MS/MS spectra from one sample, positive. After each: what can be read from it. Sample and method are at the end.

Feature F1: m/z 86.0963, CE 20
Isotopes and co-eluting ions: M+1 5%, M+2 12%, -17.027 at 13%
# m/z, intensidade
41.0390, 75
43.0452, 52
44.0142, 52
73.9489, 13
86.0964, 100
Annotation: Best ion formula, uncertain: C5H12N+. Retention 2.8 min.

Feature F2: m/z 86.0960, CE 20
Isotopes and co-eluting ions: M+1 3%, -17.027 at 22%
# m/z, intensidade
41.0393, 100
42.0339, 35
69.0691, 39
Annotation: Likely formula C5H11N ([M+H]+, ion C5H12N+). (p = 1.00). Retention 2.8 min.
Chance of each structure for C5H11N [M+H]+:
- 0.12 Cyclopentylamine, NC1CCCC1
- 0.07 2-Methylpyrrolidine, CC1CCCN1
- 0.06 Piperidine, C1CCNCC1
- 0.75 not listed
Assigned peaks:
- m/z 41.0393 C3H5+
- m/z 42.0339 C2H4N+
- m/z 69.0691 C5H9+

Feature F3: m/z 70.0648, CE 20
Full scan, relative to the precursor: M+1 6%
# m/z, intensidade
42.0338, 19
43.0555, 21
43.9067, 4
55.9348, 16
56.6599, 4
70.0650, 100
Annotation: Best ion formula, uncertain: C4H8N+. May be an in-source fragment. Retention 2.8 min.

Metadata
Source: Homo sapiens
Mass spectrometer: Bruker TIMS tof MS
Material: urine
Extract: FASP residue (concentrate)
Sample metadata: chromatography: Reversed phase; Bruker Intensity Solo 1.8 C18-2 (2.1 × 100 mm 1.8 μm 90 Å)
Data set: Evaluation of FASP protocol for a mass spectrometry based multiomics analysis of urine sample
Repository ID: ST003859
